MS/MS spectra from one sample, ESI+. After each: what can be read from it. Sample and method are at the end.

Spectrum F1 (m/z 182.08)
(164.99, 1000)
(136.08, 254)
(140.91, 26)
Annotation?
Best ion formula, uncertain: C9H12NO3+. Retention 11.0 min. Energy setting: 35.

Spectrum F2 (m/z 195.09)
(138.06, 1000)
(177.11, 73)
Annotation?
Best ion formula, uncertain: C8H11N4O2+. This scan alone may not settle the call. Retention 11.1 min. Energy setting: 35.

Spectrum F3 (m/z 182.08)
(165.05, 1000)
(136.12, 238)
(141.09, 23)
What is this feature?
Best ion formula, uncertain: C9H12NO3+. This scan alone may not settle the call. Retention 11.1 min. Energy setting: 35.

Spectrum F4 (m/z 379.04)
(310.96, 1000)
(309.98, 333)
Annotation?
Reads as inorganic or metal-containing ion. This scan alone may not settle the call. Estimated probability 0.78. Retention 11.2 min. Energy setting: 35.

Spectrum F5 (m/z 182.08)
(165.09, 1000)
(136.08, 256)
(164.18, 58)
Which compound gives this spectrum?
Best ion formula, uncertain: C9H12NO3+. This scan alone may not settle the call. Retention 11.2 min. Energy setting: 35.

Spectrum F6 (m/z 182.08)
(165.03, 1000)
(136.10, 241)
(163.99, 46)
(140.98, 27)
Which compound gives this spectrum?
Best ion formula, uncertain: C9H12NO3+. This scan alone may not settle the call. Retention 11.2 min. Energy setting: 35.

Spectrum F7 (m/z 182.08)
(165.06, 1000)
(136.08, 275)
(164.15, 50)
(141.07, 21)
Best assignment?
The ion is C9H12NO3+. This scan alone may not settle the call. Retention 11.2 min. Energy setting: 35.

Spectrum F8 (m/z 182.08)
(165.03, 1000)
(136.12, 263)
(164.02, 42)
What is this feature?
Best ion formula, uncertain: C9H12NO3+. Retention 11.3 min. Energy setting: 35.

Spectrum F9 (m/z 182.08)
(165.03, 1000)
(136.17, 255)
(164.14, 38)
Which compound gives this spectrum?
The ion is C9H12NO3+. This scan alone may not settle the call. Retention 11.7 min. Energy setting: 35.

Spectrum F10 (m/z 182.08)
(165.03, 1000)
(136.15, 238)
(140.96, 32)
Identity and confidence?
Best ion formula, uncertain: C9H12NO3+. This scan alone may not settle the call. Retention 11.9 min. Energy setting: 35.

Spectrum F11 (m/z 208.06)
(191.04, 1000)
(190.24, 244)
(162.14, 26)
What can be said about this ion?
Best ion formula, uncertain: C10H11ClN3+. This scan alone may not settle the call. Retention 12.0 min. Energy setting: 35.

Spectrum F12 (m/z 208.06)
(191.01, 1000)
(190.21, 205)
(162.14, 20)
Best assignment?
Best ion formula, uncertain: C10H11ClN3+. This scan alone may not settle the call. Retention 12.0 min. Energy setting: 35.

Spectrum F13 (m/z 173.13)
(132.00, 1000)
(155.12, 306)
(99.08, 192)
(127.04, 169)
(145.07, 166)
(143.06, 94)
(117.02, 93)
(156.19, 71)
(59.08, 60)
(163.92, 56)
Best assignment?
Best ion formula, uncertain: C8H17N2O2+. Another ion of the same compound would help confirm this. Retention 12.0 min. Energy setting: 35.

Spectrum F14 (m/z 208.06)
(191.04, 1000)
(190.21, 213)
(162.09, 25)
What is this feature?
Best ion formula, uncertain: C10H11ClN3+. Estimated probability 0.85. Retention 12.0 min. Energy setting: 35.
Candidates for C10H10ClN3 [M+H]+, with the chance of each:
  0.09 [4-(4-chloropyrazol-1-yl)phenyl]methanamine, NCc1ccc(-n2cc(Cl)cn2)cc1
  0.07 [1-(2-chlorophenyl)pyrazol-3-yl]methanamine, NCc1ccn(-c2ccccc2Cl)n1
  0.03 [5-(4-chlorophenyl)-1H-pyrazol-4-yl]methanamine, NCc1cn[nH]c1-c1ccc(Cl)cc1
  0.81 none of these

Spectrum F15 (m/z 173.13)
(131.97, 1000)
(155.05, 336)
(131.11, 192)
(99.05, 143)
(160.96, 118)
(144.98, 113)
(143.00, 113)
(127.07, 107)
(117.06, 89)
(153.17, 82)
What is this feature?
Best ion formula, uncertain: C8H17N2O2+. Another ion of the same compound would help confirm this. Retention 12.1 min. Energy setting: 35.

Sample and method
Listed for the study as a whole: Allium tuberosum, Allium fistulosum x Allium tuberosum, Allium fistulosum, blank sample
MS platform: LTQ-FT (Thermo Fisher Scientific)
Run details: tissue: leaf; organism: Allium fistulosum; cultivar: Nissatonegi
Project: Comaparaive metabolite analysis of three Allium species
